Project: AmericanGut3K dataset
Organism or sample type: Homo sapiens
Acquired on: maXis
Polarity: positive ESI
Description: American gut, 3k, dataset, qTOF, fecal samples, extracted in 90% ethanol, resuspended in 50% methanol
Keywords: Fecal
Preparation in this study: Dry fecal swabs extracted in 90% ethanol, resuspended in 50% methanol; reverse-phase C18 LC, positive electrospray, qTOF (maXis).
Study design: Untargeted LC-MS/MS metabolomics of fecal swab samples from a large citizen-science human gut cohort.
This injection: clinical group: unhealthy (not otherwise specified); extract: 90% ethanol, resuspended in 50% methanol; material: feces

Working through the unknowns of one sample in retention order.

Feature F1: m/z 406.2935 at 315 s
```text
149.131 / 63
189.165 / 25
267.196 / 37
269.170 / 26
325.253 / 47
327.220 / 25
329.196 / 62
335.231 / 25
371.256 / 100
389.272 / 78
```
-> Tentative composition C24H40NO4+. Confidence 0.84.
Annotated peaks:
- 149.131 = C11H17+
- 267.196 = C16H27O3+ (C8H13NO lost)
- 269.170 = C15H25O4+ (C9H15N lost)
- 325.253 = C23H33O+ (CH7NO3 lost)
- 335.231 = C24H31O+ (H9NO3 lost)
- 371.256 = C24H35O3+ (H2O + NH3 lost)

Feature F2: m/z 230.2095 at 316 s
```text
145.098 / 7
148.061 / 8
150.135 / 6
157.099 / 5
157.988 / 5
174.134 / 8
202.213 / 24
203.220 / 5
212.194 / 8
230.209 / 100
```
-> Tentative composition C13H28NO2+.

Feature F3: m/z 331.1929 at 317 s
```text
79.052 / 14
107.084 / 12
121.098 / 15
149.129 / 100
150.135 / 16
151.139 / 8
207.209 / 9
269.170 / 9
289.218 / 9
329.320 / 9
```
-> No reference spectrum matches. No formula scored well.

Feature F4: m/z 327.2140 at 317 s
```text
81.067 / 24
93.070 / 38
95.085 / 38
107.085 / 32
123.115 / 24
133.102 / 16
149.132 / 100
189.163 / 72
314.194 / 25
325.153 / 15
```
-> Likely formula C18H30O5 ([M+H]+, ion C18H31O5+). Confidence 0.89.
Annotated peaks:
- 93.070 = C7H9+
- 95.085 = C7H11+
- 107.085 = C8H11+
- 123.115 = C9H15+
- 133.102 = C10H13+ (C8H18O5 lost)
- 149.132 = C11H17+ (C7H14O5 lost)
- 189.163 = C14H21+ (C4H10O5 lost)

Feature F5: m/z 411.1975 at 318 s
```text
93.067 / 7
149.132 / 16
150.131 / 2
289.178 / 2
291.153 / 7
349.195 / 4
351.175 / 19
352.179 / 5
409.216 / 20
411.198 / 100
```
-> Likely formula C19H32O8 ([M+Na]+, ion C19H32NaO8+). Likely class: Carboxylic acids and derivatives. Confidence 0.94.
Annotated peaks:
- 149.132 = C11H17+
- 291.153 = C15H24NaO4+ (C4H8O4 lost)
- 349.195 = C18H30NaO5+ (CH2O3 lost)
- 351.175 = C17H28NaO6+ (C2H4O2 lost)
- 411.198 = C19H32NaO8+ (precursor)

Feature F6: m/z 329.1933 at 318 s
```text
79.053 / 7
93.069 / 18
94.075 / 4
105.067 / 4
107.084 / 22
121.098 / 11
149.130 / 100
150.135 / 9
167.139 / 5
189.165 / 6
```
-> Likely formula C17H28O6 ([M+H]+, ion C17H29O6+). Likely class: Carboxylic acids and derivatives. Confidence 0.88.
Annotated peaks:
- 79.053 = C6H7+
- 93.069 = C7H9+
- 107.084 = C8H11+
- 149.130 = C11H17+ (C6H12O6 lost)

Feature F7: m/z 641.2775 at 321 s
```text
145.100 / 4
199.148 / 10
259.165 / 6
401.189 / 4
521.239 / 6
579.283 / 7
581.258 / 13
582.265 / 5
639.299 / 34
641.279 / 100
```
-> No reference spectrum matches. No formula scored well. Neutral losses: C2H4O2 to 581.258.

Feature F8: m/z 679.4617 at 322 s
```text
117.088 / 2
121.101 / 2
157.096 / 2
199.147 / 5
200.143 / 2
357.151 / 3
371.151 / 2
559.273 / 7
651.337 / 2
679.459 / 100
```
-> Tentative composition C33H68NaO12+. Another ion of the same compound would help confirm this.

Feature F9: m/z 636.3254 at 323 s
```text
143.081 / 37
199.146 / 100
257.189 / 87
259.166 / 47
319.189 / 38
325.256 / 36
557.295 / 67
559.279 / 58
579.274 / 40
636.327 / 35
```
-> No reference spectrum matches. No formula scored well.

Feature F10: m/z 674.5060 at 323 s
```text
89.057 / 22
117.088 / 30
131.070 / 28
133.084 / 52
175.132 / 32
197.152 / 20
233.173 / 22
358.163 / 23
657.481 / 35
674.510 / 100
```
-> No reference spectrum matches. No formula scored well. Neutral losses: NH3 to 657.481. Small ions: 89.057 C4H9O2+. Often a marker: 89.057 (polyethylene glycol unit); isomers are possible.

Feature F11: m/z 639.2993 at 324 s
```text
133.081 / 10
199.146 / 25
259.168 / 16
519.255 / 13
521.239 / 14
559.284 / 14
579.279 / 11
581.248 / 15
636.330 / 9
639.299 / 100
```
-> Tentative composition C30H48NaO13+. This scan alone may not settle the call. Confidence 0.75.
Annotated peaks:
- 259.168 = C17H23O2+
- 521.239 = C27H37O10+ (C3H11NaO3 lost)
- 559.284 = C29H44NaO9+ (CH4O4 lost)

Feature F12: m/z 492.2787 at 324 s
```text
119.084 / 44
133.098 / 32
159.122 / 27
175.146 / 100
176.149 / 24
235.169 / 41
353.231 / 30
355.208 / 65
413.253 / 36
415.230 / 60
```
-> The ion is C23H42NO10+. This scan alone may not settle the call. Confidence 0.92.
Annotated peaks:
- 119.084 = C9H11+
- 133.098 = C10H13+
- 175.146 = C13H19+
- 235.169 = C15H23O2+
- 353.231 = C20H33O5+ (C3H9NO5 lost)
- 355.208 = C19H31O6+ (C4H11NO4 lost)
- 413.253 = C22H37O7+ (CH5NO3 lost)
- 415.230 = C21H35O8+ (C2H7NO2 lost)

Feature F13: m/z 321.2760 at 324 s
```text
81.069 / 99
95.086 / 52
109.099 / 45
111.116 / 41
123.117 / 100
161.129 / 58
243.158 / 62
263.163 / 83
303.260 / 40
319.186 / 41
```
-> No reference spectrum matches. No formula scored well. Small ions: 123.117 C9H15+, 111.116 C8H15+, 95.086 C7H11+.

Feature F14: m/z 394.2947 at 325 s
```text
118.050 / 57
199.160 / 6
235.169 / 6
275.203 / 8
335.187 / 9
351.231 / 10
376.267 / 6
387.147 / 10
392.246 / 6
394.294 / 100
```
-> Tentative composition C23H40NO4+. This scan alone may not settle the call. Confidence 0.79.
Annotated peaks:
- 118.050 = C4H8NO3+
- 235.169 = C15H23O2+ (C8H17NO2 lost)
- 394.294 = C23H40NO4+ (precursor)

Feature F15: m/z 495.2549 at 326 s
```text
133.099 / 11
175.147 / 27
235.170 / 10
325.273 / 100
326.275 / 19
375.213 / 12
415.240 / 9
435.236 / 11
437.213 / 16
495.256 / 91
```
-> Tentative composition C24H40NaO9+. This scan alone may not settle the call. Confidence 0.79.
Annotated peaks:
- 175.147 = C13H19+
- 235.170 = C15H23O2+
- 325.273 = C20H37O3+ (C4H3NaO6 lost)
- 415.240 = C23H36NaO5+ (CH4O4 lost)
- 495.256 = C24H40NaO9+ (precursor)

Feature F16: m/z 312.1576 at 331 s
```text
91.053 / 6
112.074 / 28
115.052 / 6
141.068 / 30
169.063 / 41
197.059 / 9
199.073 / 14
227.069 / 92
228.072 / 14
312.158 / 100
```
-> [M+H]+ of C19H21NO3, probably Piperettine, O=C(C=CC=CC=Cc1ccc2c(c1)OCO2)N1CCCCC1. Likely class: Benzodioxoles. Confidence 0.70.
Annotated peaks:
- 91.053 = C7H7+ benzyl/tropylium
- 112.074 = C6H10NO+ (piece *C(=O)N1CCCCC1)
- 115.052 = C9H7+ (C10H15NO3 lost)
- 141.068 = C11H9+ (C8H13NO3 lost)
- 169.063 = C12H9O+ (C7H13NO2 lost)
- 197.059 = C13H9O2+ (C6H13NO lost)
- 199.073 = C13H11O2+ (piece *C=CC=CC=Cc1ccc2c(c1)OCO2)
- 227.069 = C14H11O3+ (piece *C(=O)C=CC=CC=Cc1ccc2c(c1)OCO2)
- 312.158 = C19H22NO3+ (precursor)
Structure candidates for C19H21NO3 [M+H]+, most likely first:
- Piperettine, O=C(C=CC=CC=Cc1ccc2c(c1)OCO2)N1CCCCC1, p=70%
- something else, p=30%

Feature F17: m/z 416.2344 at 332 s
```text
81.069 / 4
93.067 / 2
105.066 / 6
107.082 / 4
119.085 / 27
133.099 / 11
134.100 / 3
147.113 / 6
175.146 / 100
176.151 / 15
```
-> Tentatively Cc1cc(C(C)(C)C)cc(C)c1CN1CCN(c2ccc(S(N)(=O)=O)cc2)CC1 (C23H33N3O2S, [M+H]+). Confidence 0.52.
Annotated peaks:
- 105.066 = C3H9N2O2+
- 107.082 = C3H11N2O2+
- 119.085 = C9H11+
- 133.099 = C10H13+
- 147.113 = C6H15N2O2+
- 175.146 = C13H19+
Structure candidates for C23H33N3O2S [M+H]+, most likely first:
- Cc1cc(C(C)(C)C)cc(C)c1CN1CCN(c2ccc(S(N)(=O)=O)cc2)CC1, p=52%
- something else, p=48%

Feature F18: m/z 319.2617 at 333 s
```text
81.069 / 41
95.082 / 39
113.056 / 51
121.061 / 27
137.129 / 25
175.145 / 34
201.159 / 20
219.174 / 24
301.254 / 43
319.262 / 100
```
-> Tentative composition C21H35O2+.

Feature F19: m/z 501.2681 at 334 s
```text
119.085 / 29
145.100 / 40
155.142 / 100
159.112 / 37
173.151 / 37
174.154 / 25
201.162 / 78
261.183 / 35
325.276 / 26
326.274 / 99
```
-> Likely formula C25H40O10 ([M+H]+, ion C25H41O10+). This scan alone may not settle the call. Confidence 0.76.
Annotated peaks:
- 119.085 = C9H11+
- 145.100 = C11H13+
- 155.142 = C10H19O+
- 173.151 = C10H21O2+
- 201.162 = C15H21+
- 261.183 = C17H25O2+

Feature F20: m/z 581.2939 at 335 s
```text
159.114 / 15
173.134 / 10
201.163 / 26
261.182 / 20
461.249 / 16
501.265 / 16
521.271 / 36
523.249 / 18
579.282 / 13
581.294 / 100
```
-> Tentative composition C30H45O11+. This scan alone may not settle the call. Confidence 0.80.
Annotated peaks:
- 159.114 = C12H15+
- 201.163 = C15H21+
- 261.182 = C17H25O2+
- 461.249 = C26H37O7+ (C4H8O4 lost)
- 501.265 = C25H41O10+ (C5H4O lost)
- 521.271 = C28H41O9+ (C2H4O2 lost)
- 523.249 = C27H39O10+ (C3H6O lost)
- 581.294 = C30H45O11+ (precursor)

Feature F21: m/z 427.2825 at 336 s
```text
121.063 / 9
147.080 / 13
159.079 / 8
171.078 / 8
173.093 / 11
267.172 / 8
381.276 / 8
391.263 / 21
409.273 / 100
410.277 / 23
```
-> The ion is C27H39O4+. This scan alone may not settle the call. Confidence 0.95.
Annotated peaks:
- 121.063 = C8H9O+
- 147.080 = C10H11O+
- 159.079 = C11H11O+
- 171.078 = C12H11O+
- 173.093 = C12H13O+
- 267.172 = C19H23O+ (C8H16O3 lost)
- 381.276 = C26H37O2+ (CH2O2 lost)
- 391.263 = C27H35O2+ (2 H2O lost)
- 409.273 = C27H37O3+ (H2O lost)

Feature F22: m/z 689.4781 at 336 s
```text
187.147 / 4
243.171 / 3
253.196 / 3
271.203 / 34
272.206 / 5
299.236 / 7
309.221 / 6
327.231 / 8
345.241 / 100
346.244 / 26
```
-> Tentative composition C44H65O6+. Confidence 0.82.
Annotated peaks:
- 271.203 = C19H27O+
- 299.236 = C21H31O+
- 327.231 = C22H31O2+
- 345.241 = C22H33O3+

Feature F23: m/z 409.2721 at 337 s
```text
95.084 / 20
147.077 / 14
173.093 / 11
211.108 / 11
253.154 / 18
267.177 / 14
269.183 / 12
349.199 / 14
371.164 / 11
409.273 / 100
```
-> Tentative composition C27H37O3+. Another ion of the same compound would help confirm this.

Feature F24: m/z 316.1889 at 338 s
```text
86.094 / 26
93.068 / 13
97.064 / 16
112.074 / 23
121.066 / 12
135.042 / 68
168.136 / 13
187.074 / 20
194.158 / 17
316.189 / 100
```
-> Likely formula C19H25NO3 ([M+H]+, ion C19H26NO3+). Confidence 0.89.
Annotated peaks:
- 86.094 = C5H12N+
- 93.068 = C7H9+
- 97.064 = C6H9O+
- 112.074 = C6H10NO+
- 135.042 = C8H7O2+ (C11H19NO lost)
- 168.136 = C10H18NO+ (C9H8O2 lost)
- 187.074 = C12H11O2+ (C7H15NO lost)
- 316.189 = C19H26NO3+ (precursor)
Structure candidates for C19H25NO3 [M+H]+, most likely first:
- piperettine, O=C(CCCCC=Cc1ccc2c(c1)OCO2)N1CCCCC1, p=45%
- something else, p=55%

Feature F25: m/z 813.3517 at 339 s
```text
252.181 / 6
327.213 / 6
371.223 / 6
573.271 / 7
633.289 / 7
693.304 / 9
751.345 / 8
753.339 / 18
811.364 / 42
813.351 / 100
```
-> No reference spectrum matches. No formula scored well. Neutral losses: C6H12O6 to 633.289.

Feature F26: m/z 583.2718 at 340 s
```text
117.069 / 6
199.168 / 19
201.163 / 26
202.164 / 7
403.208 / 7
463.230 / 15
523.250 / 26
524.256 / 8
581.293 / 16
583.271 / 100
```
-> Tentative composition C27H44NaO12+. Confidence 0.58.
Annotated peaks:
- 117.069 = C9H9+
- 199.168 = C12H23O2+
- 201.163 = C15H21+
- 403.208 = C21H32NaO6+ (C6H12O6 lost)
- 583.271 = C27H44NaO12+ (precursor)

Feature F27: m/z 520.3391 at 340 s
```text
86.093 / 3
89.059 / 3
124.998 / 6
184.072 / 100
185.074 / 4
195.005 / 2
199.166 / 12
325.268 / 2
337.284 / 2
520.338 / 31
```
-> Probably LPC 18:2, C26H50NO7P, as [M+H]+. Confidence 0.82.
Annotated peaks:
- 124.998 = C2H6O4P+
- 184.072 = C5H15NO4P+
- 199.166 = C12H23O2+
- 520.338 = C26H51NO7P+ (precursor)

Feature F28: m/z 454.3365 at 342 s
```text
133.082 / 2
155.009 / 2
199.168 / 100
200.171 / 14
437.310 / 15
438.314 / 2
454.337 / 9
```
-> [M+NH4]+ of C22H44O8, probably CCCCCCCCCC(=O)OCCOCCOCCOCCOCCOCCO. Likely class: Fatty Acyls. Confidence 0.77.
Annotated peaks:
- 199.168 = C12H23O2+ (piece *CCOC(=O)CCCCCCCCC)
- 437.310 = C22H45O8+ (NH3 lost)
- 454.337 = C22H48NO8+ (precursor)
Structure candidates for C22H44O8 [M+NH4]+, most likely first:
- CCCCCCCCCC(=O)OCCOCCOCCOCCOCCOCCO, p=77%
- something else, p=23%

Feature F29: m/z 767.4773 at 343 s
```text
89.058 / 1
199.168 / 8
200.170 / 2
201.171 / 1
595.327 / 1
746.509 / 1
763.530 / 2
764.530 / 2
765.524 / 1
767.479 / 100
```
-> Tentatively CCCCCCCCCC(=O)OCCOCCOCCOCCOCCOCCOCCOCCOCCOCCOCCOCCOCCO (C36H72O15, [M+Na]+). Confidence 0.61.
Annotated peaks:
- 89.058 = C4H9O2+
- 199.168 = C12H23O2+
- 595.327 = C26H52NaO13+ (C10H20O2 lost)
- 767.479 = C36H72NaO15+ (precursor)
Structure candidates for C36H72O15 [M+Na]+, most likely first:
- CCCCCCCCCC(=O)OCCOCCOCCOCCOCCOCCOCCOCCOCCOCCOCCOCCOCCO, p=61%
- something else, p=39%

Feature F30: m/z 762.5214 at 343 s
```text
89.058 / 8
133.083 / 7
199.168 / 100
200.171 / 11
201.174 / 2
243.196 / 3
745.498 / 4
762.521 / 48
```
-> [M+NH4]+ of C36H72O15, probably CCCCCCCCCC(=O)OCCOCCOCCOCCOCCOCCOCCOCCOCCOCCOCCOCCOCCO. Likely class: Fatty Acyls. Confidence 0.73.
Annotated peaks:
- 89.058 = C4H9O2+ (piece *CCOCCO)
- 133.083 = C6H13O3+ (piece *CCOCCOCCO)
- 199.168 = C12H23O2+ (piece *CCOC(=O)CCCCCCCCC)
- 762.521 = C36H76NO15+ (precursor)
Structure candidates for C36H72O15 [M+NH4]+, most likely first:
- CCCCCCCCCC(=O)OCCOCCOCCOCCOCCOCCOCCOCCOCCOCCOCCOCCOCCO, p=73%
- something else, p=27%

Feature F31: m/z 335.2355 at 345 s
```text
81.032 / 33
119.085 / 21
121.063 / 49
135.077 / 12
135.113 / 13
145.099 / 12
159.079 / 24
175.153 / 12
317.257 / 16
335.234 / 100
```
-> Tentative composition C24H31O+. Another ion of the same compound would help confirm this. Confidence 0.72.
Annotated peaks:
- 81.032 = C5H5O+
- 119.085 = C9H11+
- 121.063 = C8H9O+
- 145.099 = C11H13+ (C13H18O lost)
- 159.079 = C11H11O+ (C13H20 lost)
- 335.234 = C24H31O+ (precursor)

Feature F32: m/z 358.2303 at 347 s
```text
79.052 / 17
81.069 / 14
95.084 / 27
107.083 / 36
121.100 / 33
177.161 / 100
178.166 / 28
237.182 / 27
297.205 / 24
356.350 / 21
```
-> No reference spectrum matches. Candidate ion formulas, none certain: C17H32N3O5+ (score 0.13, explains 79%).

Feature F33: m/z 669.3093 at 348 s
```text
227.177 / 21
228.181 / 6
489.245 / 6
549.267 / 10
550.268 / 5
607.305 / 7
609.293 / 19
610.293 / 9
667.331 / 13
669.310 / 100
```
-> Tentative composition C31H50NaO14+. Confidence 0.71.
Annotated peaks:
- 489.245 = C25H38NaO8+ (C6H12O6 lost)
- 607.305 = C30H48NaO11+ (CH2O3 lost)
- 669.310 = C31H50NaO14+ (precursor)

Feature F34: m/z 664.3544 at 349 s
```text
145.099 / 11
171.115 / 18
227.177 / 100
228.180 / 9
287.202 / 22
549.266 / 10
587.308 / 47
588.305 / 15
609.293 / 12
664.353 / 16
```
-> Tentative composition C31H54NO14+. Another ion of the same compound would help confirm this. Confidence 0.73.
Annotated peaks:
- 145.099 = C11H13+
- 171.115 = C13H15+
- 227.177 = C17H23+
- 549.266 = C29H41O10+ (C2H13NO4 lost)
- 664.353 = C31H54NO14+ (precursor)
